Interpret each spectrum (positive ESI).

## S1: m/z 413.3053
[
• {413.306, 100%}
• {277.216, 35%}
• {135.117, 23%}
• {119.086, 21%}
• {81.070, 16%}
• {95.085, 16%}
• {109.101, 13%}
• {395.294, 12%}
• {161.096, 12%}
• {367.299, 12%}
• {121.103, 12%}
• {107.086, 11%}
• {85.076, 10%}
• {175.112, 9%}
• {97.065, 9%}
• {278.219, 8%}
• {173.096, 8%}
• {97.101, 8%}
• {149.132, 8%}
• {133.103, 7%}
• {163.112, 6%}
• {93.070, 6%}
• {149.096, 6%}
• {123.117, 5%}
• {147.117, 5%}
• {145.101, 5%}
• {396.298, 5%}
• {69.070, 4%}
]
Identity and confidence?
Neutral losses: H2O to 395.294, CH2O2 to 367.299. By mass alone: 149.132 C11H17+, 147.117 C11H15+, 145.101 C11H13+, 135.117 C10H15+, 123.117 C9H15+, 119.086 C9H11+, 109.101 C8H13+, 107.086 C8H11+, 97.101 C7H13+, 95.085 C7H11+, 93.070 C7H9+, 85.076 C4H9N2+, 81.070 C6H9+, 69.070 C5H9+. No confident formula. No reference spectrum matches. It comes off at 5.6 min.

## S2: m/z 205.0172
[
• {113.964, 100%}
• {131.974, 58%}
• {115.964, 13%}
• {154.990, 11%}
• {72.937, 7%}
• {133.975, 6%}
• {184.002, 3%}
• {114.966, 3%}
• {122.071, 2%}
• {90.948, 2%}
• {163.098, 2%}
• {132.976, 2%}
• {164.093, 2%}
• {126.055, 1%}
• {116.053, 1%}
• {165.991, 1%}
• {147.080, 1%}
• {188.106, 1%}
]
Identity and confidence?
Likely inorganic or metal-containing ion. It comes off at 5.6 min.

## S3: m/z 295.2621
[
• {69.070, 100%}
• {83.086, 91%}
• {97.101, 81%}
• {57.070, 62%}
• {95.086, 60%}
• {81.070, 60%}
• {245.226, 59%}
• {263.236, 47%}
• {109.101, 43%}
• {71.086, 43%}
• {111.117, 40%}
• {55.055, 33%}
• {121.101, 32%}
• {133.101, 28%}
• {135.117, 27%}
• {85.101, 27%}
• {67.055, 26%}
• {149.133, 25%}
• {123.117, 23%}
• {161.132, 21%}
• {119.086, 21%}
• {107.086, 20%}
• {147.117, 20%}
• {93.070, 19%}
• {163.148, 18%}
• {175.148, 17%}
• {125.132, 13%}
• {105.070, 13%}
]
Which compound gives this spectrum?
A weak lead: FA 18:1;O methyl ester, C19H36O3, [M+H-H2O]+. It comes off at 5.6 min.
Peaks:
- m/z 55.055 C4H7+
- m/z 57.070 C4H9+
- m/z 67.055 C5H7+
- m/z 69.070 C5H9+
- m/z 71.086 C5H11+
- m/z 81.070 C6H9+
- m/z 83.086 C6H11+
- m/z 85.101 C6H13+
- m/z 93.070 C7H9+
- m/z 95.086 C7H11+
- m/z 97.101 C7H13+
- m/z 105.070 C8H9+
- m/z 107.086 C8H11+
- m/z 109.101 C8H13+
- m/z 111.117 C8H15+
- m/z 119.086 C9H11+
- m/z 121.101 C9H13+
- m/z 123.117 C9H15+
- m/z 125.132 C9H17+
- m/z 133.101 C10H13+
- m/z 135.117 C10H15+
- m/z 147.117 C11H15+
- m/z 149.133 C11H17+
- m/z 161.132 C12H17+
- m/z 163.148 C12H19+
- m/z 245.226 C18H29+ loss of CH6O2
- m/z 263.236 C18H31O+ loss of CH4O

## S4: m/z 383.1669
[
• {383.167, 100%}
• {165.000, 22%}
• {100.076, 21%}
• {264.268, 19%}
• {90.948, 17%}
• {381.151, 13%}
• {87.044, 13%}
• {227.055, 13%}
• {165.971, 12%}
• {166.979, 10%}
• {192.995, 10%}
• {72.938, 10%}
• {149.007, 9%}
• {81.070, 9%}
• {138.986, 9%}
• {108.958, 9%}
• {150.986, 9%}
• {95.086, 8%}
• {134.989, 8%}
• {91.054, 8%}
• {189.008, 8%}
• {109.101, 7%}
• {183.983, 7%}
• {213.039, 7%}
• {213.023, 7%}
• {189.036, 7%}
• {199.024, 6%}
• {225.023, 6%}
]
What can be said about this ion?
Probably not a sample metabolite as such: iron adduct ion, FeC14H35N2O4S+. It comes off at 5.7 min.

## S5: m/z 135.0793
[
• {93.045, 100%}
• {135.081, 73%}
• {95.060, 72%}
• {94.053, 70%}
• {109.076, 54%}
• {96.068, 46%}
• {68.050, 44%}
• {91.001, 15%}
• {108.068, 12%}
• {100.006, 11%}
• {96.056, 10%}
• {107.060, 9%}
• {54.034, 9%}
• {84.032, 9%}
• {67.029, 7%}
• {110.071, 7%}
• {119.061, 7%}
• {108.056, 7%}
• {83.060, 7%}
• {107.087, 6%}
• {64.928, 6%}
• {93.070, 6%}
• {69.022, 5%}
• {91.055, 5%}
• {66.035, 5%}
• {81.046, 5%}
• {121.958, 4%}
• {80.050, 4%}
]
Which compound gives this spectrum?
Best ion formula, uncertain: C9H11O+. This scan alone may not settle the call. Some main peaks are unassigned, so the spectrum may be mixed. It comes off at 5.7 min.

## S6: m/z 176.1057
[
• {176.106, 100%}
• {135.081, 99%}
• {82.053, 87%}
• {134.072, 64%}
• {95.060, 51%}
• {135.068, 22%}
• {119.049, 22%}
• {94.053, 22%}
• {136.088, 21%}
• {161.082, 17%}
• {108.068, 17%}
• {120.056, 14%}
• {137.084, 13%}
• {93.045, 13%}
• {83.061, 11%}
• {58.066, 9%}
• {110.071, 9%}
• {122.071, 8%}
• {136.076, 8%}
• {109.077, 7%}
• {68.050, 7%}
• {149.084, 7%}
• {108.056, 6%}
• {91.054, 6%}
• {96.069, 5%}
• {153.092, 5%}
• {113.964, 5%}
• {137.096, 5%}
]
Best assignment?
Best ion formula, uncertain: C11H14NO+. The call may need more than this one scan. It comes off at 5.7 min.
Peaks:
- m/z 58.066 C3H8N+
- m/z 68.050 C4H6N+
- m/z 91.054 C7H7+ loss of C4H7NO
- m/z 119.049 C8H7O+ loss of C3H7N
- m/z 120.056 C8H8O+•
- m/z 134.072 C9H10O+•
- m/z 135.068 C8H9NO+•
- m/z 135.081 C9H11O+ loss of C2H3N
- m/z 136.076 C8H10NO+ loss of C3H4
- m/z 136.088 C9H12O+•
- m/z 137.096 C9H13O+ loss of C2HN
- m/z 176.106 C11H14NO+ (precursor)

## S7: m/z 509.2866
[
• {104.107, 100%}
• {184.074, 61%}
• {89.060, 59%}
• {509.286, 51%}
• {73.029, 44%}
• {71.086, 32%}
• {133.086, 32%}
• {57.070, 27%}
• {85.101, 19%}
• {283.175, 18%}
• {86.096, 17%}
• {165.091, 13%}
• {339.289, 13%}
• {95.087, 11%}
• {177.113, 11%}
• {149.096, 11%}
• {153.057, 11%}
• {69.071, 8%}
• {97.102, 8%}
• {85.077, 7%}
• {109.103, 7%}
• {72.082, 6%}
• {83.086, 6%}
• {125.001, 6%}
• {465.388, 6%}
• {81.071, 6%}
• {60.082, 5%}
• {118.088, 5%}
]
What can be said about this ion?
By mass alone: 104.107 C5H14NO+, 97.102 C7H13+, 95.087 C7H11+, 89.060 C4H9O2+, 86.096 C5H12N+, 85.101 C6H13+, 85.077 C4H9N2+, 83.086 C6H11+, 81.071 C6H9+, 73.029 C3H5O2+, 72.082 C4H10N+, 71.086 C5H11+, 69.071 C5H9+, 60.082 C3H10N+, 57.070 C4H9+. Possible markers: 104.107 (choline), 89.060 (polyethylene glycol unit). No confident formula. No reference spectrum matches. It comes off at 5.7 min.

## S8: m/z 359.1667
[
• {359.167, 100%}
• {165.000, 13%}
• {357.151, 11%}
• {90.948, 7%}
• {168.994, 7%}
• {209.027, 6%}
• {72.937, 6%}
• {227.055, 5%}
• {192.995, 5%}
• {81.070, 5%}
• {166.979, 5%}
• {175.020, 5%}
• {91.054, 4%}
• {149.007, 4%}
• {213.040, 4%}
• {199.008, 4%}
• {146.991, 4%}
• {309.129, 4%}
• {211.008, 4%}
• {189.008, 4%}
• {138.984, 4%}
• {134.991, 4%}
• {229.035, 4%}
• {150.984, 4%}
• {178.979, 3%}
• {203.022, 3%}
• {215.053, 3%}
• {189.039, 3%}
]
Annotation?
Probably not a sample metabolite as such: iron adduct ion, FeC17H34NOCl+. This scan alone may not settle the call. It comes off at 5.7 min.

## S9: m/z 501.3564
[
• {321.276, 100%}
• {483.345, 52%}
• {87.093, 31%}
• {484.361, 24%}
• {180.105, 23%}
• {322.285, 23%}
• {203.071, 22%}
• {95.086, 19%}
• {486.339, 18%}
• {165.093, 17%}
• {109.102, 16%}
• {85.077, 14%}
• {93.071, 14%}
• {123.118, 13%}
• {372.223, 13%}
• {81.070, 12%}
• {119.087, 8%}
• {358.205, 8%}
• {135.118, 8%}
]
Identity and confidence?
Neutral losses: H2O to 483.345. By mass alone: 135.118 C10H15+, 123.118 C9H15+, 109.102 C8H13+, 95.086 C7H11+, 93.071 C7H9+, 87.093 C4H11N2+, 85.077 C4H9N2+, 81.070 C6H9+. No confident formula. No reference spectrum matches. It comes off at 5.7 min.

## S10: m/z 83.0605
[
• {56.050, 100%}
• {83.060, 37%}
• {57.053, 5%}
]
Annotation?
Likely formula C4H6N2 ([M+H]+, ion C4H7N2+). It comes off at 5.7 min.
Peaks:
- m/z 56.050 C3H6N+ loss of HCN
- m/z 83.060 C4H7N2+ (precursor)
Chance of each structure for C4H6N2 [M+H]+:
- Fomepizole, Cc1cn[nH]c1, p=0.39
- 4-methylimidazole, Cc1cnc[nH]1, p=0.09
- none of these, p=0.52

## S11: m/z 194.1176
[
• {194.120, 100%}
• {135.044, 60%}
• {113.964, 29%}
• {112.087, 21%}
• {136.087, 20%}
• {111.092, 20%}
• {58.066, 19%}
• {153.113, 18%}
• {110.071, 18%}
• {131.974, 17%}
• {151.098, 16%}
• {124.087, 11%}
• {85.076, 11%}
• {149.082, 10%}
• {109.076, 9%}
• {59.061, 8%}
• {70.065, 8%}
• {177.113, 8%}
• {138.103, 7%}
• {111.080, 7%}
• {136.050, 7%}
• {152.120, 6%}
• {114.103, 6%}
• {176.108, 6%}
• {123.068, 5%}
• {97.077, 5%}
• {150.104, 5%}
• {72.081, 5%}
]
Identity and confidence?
Neutral losses: C3H9N to 135.044. By mass alone: 85.076 C4H9N2+, 72.081 C4H10N+, 70.065 C4H8N+, 59.061 C2H7N2+, 58.066 C3H8N+. No confident formula. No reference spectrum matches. It comes off at 5.7 min.

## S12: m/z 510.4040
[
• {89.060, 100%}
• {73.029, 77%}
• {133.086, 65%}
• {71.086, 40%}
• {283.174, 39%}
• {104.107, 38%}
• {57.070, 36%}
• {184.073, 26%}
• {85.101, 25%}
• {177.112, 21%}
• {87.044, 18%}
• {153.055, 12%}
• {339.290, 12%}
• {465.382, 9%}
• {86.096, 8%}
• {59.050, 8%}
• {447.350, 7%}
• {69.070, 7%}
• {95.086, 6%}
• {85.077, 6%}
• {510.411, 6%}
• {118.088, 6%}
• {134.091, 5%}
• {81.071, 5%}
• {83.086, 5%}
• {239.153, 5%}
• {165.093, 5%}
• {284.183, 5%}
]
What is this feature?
Best ion formula, uncertain: C26H56NO8+. This scan alone may not settle the call. It comes off at 5.7 min.
Peaks:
- m/z 57.070 C4H9+
- m/z 59.050 C3H7O+
- m/z 69.070 C5H9+
- m/z 71.086 C5H11+
- m/z 73.029 C3H5O2+
- m/z 81.071 C6H9+
- m/z 83.086 C6H11+
- m/z 85.101 C6H13+
- m/z 87.044 C4H7O2+
- m/z 89.060 C4H9O2+
- m/z 95.086 C7H11+
- m/z 133.086 C6H13O3+
- m/z 153.055 C8H9O3+
- m/z 177.112 C8H17O4+
- m/z 184.073 C9H12O4+•
- m/z 283.174 C12H27O7+
- m/z 465.382 C25H53O7+ loss of CH3NO

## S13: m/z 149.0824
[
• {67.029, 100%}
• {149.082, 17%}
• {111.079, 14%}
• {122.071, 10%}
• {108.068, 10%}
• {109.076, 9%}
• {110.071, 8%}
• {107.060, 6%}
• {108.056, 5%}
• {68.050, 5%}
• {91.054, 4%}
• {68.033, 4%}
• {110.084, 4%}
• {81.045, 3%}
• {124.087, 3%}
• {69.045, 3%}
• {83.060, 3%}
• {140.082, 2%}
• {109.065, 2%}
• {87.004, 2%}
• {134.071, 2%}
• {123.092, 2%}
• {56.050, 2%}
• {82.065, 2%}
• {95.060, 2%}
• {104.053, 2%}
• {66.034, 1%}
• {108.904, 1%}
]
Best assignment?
Likely formula C7H8N4 ([M+H]+, ion C7H9N4+). It comes off at 5.7 min.
Peaks:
- m/z 67.029 C3H3N2+ loss of C4H6N2
- m/z 68.050 C4H6N+ loss of C3H3N3
- m/z 107.060 C6H7N2+ loss of CH2N2
- m/z 108.056 C5H6N3+ loss of C2H3N
- m/z 109.076 C6H9N2+ loss of CN2
- m/z 110.071 C5H8N3+ loss of C2HN
- m/z 122.071 C6H8N3+ loss of HCN
- m/z 149.082 C7H9N4+ (precursor)
Chance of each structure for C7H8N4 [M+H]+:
- (2,6-dimethylpyrimidin-4-yl)cyanamide, Cc1cc(NC#N)nc(C)n1, p=0.22
- (4,6-Dimethylpyrimidin-2-yl)cyanamide, Cc1cc(C)nc(NC#N)n1, p=0.14
- 5,7-dimethyl-[1,2,4]triazolo[1,5-a]pyrimidine, Cc1cc(C)n2ncnc2n1, p=0.10
- none of these, p=0.54

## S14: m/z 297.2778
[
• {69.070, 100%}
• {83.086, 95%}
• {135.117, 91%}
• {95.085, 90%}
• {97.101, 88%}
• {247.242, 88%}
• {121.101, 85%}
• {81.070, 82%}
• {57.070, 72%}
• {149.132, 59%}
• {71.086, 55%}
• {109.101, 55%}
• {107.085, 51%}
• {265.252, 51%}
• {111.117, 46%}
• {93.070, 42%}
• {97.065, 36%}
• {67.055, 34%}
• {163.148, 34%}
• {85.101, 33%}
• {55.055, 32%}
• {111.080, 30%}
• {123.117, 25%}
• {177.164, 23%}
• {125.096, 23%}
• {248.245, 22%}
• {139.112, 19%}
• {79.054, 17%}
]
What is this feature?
A weak lead: FA 18:1 methyl ester, C19H36O2, [M+H]+. It comes off at 5.7 min.
Peaks:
- m/z 55.055 C4H7+
- m/z 57.070 C4H9+
- m/z 67.055 C5H7+
- m/z 69.070 C5H9+
- m/z 71.086 C5H11+
- m/z 79.054 C6H7+
- m/z 81.070 C6H9+
- m/z 83.086 C6H11+
- m/z 85.101 C6H13+
- m/z 93.070 C7H9+
- m/z 95.085 C7H11+
- m/z 97.065 C6H9O+
- m/z 97.101 C7H13+
- m/z 107.085 C8H11+
- m/z 109.101 C8H13+
- m/z 111.080 C7H11O+
- m/z 111.117 C8H15+
- m/z 121.101 C9H13+
- m/z 123.117 C9H15+
- m/z 125.096 C8H13O+
- m/z 135.117 C10H15+
- m/z 139.112 C9H15O+
- m/z 149.132 C11H17+
- m/z 163.148 C12H19+
- m/z 247.242 C18H31+ loss of CH6O2
- m/z 265.252 C18H33O+ loss of CH4O

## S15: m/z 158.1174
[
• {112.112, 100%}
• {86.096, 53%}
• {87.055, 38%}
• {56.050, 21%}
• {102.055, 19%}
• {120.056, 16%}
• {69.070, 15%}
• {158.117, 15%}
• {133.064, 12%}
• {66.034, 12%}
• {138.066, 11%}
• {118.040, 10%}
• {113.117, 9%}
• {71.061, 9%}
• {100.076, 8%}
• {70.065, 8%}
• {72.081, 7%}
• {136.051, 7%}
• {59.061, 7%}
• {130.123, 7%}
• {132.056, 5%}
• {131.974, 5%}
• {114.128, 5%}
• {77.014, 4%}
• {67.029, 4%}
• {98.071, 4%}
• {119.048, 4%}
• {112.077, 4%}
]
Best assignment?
Likely formula C8H15NO2 ([M+H]+, ion C8H16NO2+). It comes off at 5.8 min.
Peaks:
- m/z 56.050 C3H6N+
- m/z 66.034 C4H4N+ loss of C4H12O2
- m/z 69.070 C5H9+ loss of C3H7NO2
- m/z 70.065 C4H8N+ loss of C4H8O2
- m/z 72.081 C4H10N+ loss of C4H6O2
- m/z 86.096 C5H12N+ loss of C3H4O2
- m/z 100.076 C5H10NO+ loss of C3H6O
- m/z 102.055 C4H8NO2+ loss of C4H8
- m/z 112.112 C7H14N+ loss of CH2O2
- m/z 114.128 C7H16N+ loss of CO2
- m/z 130.123 C7H16NO+ loss of CO
- m/z 158.117 C8H16NO2+ (precursor)
Chance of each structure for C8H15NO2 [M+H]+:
- 2-methyl-4-(2-methylpropyl)-1,3-oxazolidin-5-one, CC(C)CC1NC(C)OC1=O, p=0.19
- none of these, p=0.81

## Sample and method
Source: Mus musculus
Acquired on: Q-Exactive
Preparation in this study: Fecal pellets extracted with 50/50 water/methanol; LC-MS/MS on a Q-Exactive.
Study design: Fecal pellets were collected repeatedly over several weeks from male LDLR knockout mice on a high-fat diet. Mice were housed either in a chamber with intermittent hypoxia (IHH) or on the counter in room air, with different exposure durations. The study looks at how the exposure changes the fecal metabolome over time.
Material: feces
Medium: high-fat diet
Genotype: LDLR knockout
Setting: On counter
Treatment: room air control
Cage: 8
Extract: 50/50 water/methanol
Dose: 6 weeks
Latitude and longitude as deposited: 32.84 N, 117.26 W
Time: collection 5
Study: Mouse Fecal Metabolites
Repository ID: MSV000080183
